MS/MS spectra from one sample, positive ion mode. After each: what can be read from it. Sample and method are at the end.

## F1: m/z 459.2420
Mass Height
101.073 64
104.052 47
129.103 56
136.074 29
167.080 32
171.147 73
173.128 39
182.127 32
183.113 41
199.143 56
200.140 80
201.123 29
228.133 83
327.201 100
Losses from the precursor: C5H8O4 to 327.201. No confident formula. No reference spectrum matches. It comes off at 4.7 min.

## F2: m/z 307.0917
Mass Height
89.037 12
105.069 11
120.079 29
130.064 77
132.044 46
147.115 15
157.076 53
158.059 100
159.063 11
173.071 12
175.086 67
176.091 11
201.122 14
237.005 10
Low-mass fragments fit 130.064 C9H8N+. Often a marker: 130.064 (indole methylene); isomers are possible. No confident formula. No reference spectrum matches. It comes off at 4.4 min.

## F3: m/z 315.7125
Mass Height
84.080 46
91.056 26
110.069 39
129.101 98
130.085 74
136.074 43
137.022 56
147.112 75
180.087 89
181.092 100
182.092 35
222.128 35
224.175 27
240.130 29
Low-mass fragments fit 84.080 C5H10N+. Often a marker: 84.080 (lysine or pipecolate immonium); isomers are possible. No confident formula. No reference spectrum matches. It comes off at 3.9 min.

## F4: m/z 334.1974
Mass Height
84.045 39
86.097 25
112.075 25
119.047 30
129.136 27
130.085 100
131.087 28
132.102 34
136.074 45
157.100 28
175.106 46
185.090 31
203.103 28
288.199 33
Low-mass fragments fit 132.102 C6H14NO2+, 86.097 C5H12N+, 84.045 C4H6NO+. Often a marker: 86.097 (leucine or isoleucine immonium), 84.045 (glutamate or glutamine fragment); isomers are possible. Ranked ion formulas (unconfirmed): C14H28N3O6+ (score 0.14, explains 73%). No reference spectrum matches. It comes off at 3.9 min.

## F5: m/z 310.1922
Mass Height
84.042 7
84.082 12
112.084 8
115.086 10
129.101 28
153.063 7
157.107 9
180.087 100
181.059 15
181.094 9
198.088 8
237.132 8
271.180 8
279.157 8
Low-mass fragments fit 115.086 C5H11N2O+, 84.082 C5H10N+. No confident formula. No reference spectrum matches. It comes off at 3.9 min.

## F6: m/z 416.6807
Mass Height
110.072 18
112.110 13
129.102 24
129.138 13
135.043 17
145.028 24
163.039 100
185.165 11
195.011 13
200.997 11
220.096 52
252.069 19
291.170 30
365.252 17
Low-mass fragments fit 129.138 C7H17N2+. No confident formula. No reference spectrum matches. It comes off at 4.2 min.

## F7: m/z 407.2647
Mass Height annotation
84.081 21 C5H10N+
87.101 14
103.053 14 C8H7+
120.081 55
129.102 100
130.085 12
136.074 16 C8H10NO+
147.109 20
158.092 11 C6H12N3O2+
207.117 14 C16H15+
226.158 14 C16H20N+
243.166 15
260.195 11 C12H26N3O3+
263.099 14
Ion C21H35N4O4+, likely [M+H]+ of C21H34N4O4; structure open. Confidence 0.76. It comes off at 4.7 min.
Structure candidates for C21H34N4O4 [M+H]+, most likely first: phenylalanylleucyllysine, CC(C)CC(NC(=O)C(N)Cc1ccccc1)C(=O)NC(CCCCN)C(=O)O, p=0.15; FIK, CCC(C)C(NC(=O)C(N)Cc1ccccc1)C(=O)NC(CCCCN)C(=O)O, p=0.08; Phe-Lys-Ile, CCC(C)C(NC(=O)C(CCCCN)NC(=O)C(N)Cc1ccccc1)C(=O)O, p=0.07; Phe-Lys-Leu, CC(C)CC(NC(=O)C(CCCCN)NC(=O)C(N)Cc1ccccc1)C(=O)O, p=0.05; Lys-Phe-Leu, CC(C)CC(NC(=O)C(Cc1ccccc1)NC(=O)C(N)CCCCN)C(=O)O, p=0.05; none of these, p=0.60

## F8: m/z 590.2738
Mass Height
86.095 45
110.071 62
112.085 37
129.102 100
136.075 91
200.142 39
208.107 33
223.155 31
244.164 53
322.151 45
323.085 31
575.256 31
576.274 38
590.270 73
Low-mass fragments fit 86.095 C5H12N+. Often a marker: 86.095 (leucine or isoleucine immonium); isomers are possible. No confident formula. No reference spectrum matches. It comes off at 4.7 min.

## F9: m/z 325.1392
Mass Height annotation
110.070 8
120.078 14
129.101 9
145.023 7 C4H5N2O4+
145.074 7
147.090 15
155.096 7
161.134 7
169.133 10 C9H17N2O+
173.070 17 C10H9N2O+
175.088 9
191.080 100 C10H11N2O2+
192.085 10
233.094 9
[M+H]+ of C15H20N2O6; best candidate, uncertain: Quinoxalinedione + 2Methyl +, Cc1cc2[nH]c(=O)c(=O)n(CC(O)C(O)C(O)CO)c2cc1C. Confidence 0.67. It comes off at 4.5 min.
Structure candidates for C15H20N2O6 [M+H]+, most likely first: Quinoxalinedione + 2Methyl +, Cc1cc2[nH]c(=O)c(=O)n(CC(O)C(O)C(O)CO)c2cc1C, p=0.67; Cc1cc2[nH]c(=O)c(=O)[nH]c2c(CC(O)C(O)C(O)CO)c1C, p=0.04; none of these, p=0.29

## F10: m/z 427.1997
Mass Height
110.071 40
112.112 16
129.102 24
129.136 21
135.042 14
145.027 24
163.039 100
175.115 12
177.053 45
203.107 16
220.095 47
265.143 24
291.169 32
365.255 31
Low-mass fragments fit 112.112 C7H14N+. No confident formula. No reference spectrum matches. It comes off at 4.2 min.

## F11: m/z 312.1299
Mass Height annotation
112.085 15
115.085 12
129.100 48
136.072 24 C3H10N3O3+
137.076 10
152.055 11
171.148 10
180.087 100 C7H10N5O+
181.062 14 C11H7N3+•
181.090 14
196.108 11 C9H14N3O2+
225.172 18
238.117 11 C11H16N3O3+ loss of CH2N2O2
254.159 12
Best ion formula, uncertain: C12H18N5O5+. Confidence 0.66. It comes off at 3.9 min.
Structure candidates for C12H17N5O5 [M+H]+, most likely first: N2,N2-Dimethylguanosine, CN(C)c1nc2c(ncn2C2OC(CO)C(O)C2O)c(=O)[nH]1, p=0.36; none of these, p=0.64

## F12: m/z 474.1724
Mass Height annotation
129.101 65
130.086 35 C6H12NO2+
147.112 70 C6H15N2O2+
187.143 82
197.093 57 C9H13N2O3+
215.102 75
260.196 42
282.181 37
310.174 20
327.119 96
328.117 27
345.130 100 C15H17N6O4+
346.132 19
361.242 21
[M+H]+ of C20H23N7O7; a weak lead is Folinic acid, Nc1nc(=O)c2c([nH]1)NCC(CNc1ccc(C(=O)NC(CCC(=O)O)C(=O)O)cc1)N2C=O or something close to it. Confidence 0.56. It comes off at 4.1 min.
Structure candidates for C20H23N7O7 [M+H]+, most likely first: 10-Formyltetrahydrofolate, Nc1nc2c(c(=O)[nH]1)NC(CN(C=O)c1ccc(C(=O)NC(CCC(=O)O)C(=O)O)cc1)CN2, p=0.22; Folinic acid, Nc1nc(=O)c2c([nH]1)NCC(CNc1ccc(C(=O)NC(CCC(=O)O)C(=O)O)cc1)N2C=O, p=0.17; CN1C(=O)c2nc(N)nc(=O)n2CC1CNc1ccc(C(=O)NC(CCC(=O)O)C(=O)O)cc1, p=0.04; none of these, p=0.57

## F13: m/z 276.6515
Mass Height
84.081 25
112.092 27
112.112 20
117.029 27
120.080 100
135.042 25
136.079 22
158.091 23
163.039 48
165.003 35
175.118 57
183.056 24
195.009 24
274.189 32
No confident formula. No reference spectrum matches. It comes off at 4.3 min.

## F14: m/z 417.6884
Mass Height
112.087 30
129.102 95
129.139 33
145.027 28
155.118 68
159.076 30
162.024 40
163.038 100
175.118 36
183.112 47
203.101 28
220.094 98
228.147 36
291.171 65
Low-mass fragments fit 159.076 C6H11N2O3+, 155.118 C8H15N2O+, 129.139 C7H17N2+. No confident formula. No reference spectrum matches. It comes off at 4.0 min.

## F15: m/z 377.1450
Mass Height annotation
129.100 7
130.048 7
132.099 14
172.087 20 C10H10N3+
172.133 16
177.049 8 C5H9N2O5+
198.068 14 C13H10O2+•
200.081 11 C11H10N3O+
216.078 7
218.137 18
243.087 100
244.087 19 C16H10N3+
359.135 8 C17H19N4O5+ loss of H2O
377.145 30 C17H21N4O6+ (precursor)
[M+H]+ of C17H20N4O6; best candidate, uncertain: Riboflavin, Cc1cc2nc3c(=O)[nH]c(=O)nc-3n(CC(O)C(O)C(O)CO)c2cc1C. Likely class: Pteridines and derivatives. Confidence 0.66. It comes off at 4.6 min.
Structure candidates for C17H20N4O6 [M+H]+, most likely first: Riboflavin, Cc1cc2nc3c(=O)[nH]c(=O)nc-3n(CC(O)C(O)C(O)CO)c2cc1C, p=0.66; Cc1cc2nc(-c3nnco3)c(=O)n(CC(O)C(O)C(O)CO)c2cc1C, p=0.09; Cc1cc2nc3[nH]c(=O)n(CC(O)C(O)C(O)CO)c(=O)c3nc2cc1C, p=0.07; Cc1cccc2c1nc1c(=O)n(C)c(=O)nc-1n2CC(O)C(O)C(O)CO, p=0.04; none of these, p=0.14

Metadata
Sample origin: Solanum tuberosum
Instrument: maXis Impact
Strain: Atlantic
Treatment: Steamed
Flesh color: White
Material: potato tuber
Method: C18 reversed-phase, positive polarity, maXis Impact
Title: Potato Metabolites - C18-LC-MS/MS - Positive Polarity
